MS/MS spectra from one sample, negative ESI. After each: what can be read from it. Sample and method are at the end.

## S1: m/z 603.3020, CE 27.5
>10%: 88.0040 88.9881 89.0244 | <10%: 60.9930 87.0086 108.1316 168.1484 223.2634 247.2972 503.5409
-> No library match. Formula candidates: C34H43N4O4S-, score 0.09. By mass alone: 89.0244 C3H5O3-. Often a marker: 89.0244 (lactate); isomers are possible.

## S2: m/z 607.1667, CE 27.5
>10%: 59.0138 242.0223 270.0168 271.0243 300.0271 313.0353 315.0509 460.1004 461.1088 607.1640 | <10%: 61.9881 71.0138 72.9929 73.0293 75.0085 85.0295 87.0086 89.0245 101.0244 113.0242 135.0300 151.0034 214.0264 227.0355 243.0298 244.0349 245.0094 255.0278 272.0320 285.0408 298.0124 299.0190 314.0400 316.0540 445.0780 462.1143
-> [M-H]- of C28H32O15; probably Isorhamnetin-3,7-dirhamnoside, COc1cc(-c2oc3cc(OC4OC(C)C(O)C(O)C4O)cc(O)c3c(=O)c2OC2OC(C)C(O)C(O)C2O)ccc1O or a near isomer. Likely class: Flavonoids.
Peak formulas, by exact mass: 607.1640 C28H31O15- (precursor) | 461.1088 C22H21O11- | 445.0780 C21H17O11- | 315.0509 C16H11O7- | 313.0353 C16H9O7- | 285.0408 C15H9O6- | 243.0298 C13H7O5- | 135.0300 C4H7O5- | 101.0244 C4H5O3- | 89.0245 C3H5O3- | 71.0138 C3H3O2- | 59.0138 C2H3O2-
Structure candidates for C28H32O15 [M-H]-, most likely first: COc1ccc(-c2oc3cc(OC4OC(C)C(O)C(O)C4O)cc(O)c3c(=O)c2OC2OC(C)C(O)C(O)C2O)cc1O 7% | Isorhamnetin-3,7-dirhamnoside, COc1cc(-c2oc3cc(OC4OC(C)C(O)C(O)C4O)cc(O)c3c(=O)c2OC2OC(C)C(O)C(O)C2O)ccc1O 6% | none of these 87%

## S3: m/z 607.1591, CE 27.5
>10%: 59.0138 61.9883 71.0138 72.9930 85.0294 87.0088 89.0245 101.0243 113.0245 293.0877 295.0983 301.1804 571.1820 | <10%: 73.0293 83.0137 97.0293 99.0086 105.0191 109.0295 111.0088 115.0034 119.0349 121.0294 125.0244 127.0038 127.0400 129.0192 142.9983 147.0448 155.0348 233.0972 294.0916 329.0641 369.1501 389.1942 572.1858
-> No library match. No confident formula. By mass alone: 125.0244 C6H5O3-, 113.0245 C5H5O3-, 101.0243 C4H5O3-, 99.0086 C4H3O3-, 89.0245 C3H5O3-, 87.0088 C3H3O3-, 85.0294 C4H5O2-, 72.9930 C2HO3-, 71.0138 C3H3O2-, 59.0138 C2H3O2-. Often a marker: 113.0245 (hexuronic acid or hexose fragment); isomers are possible.

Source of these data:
Study organism: Euonymus alatus
Instrument: Q Exactive
Data set: Reference metabolome of Euonymus alatus, several tissues, redundant spectra removed
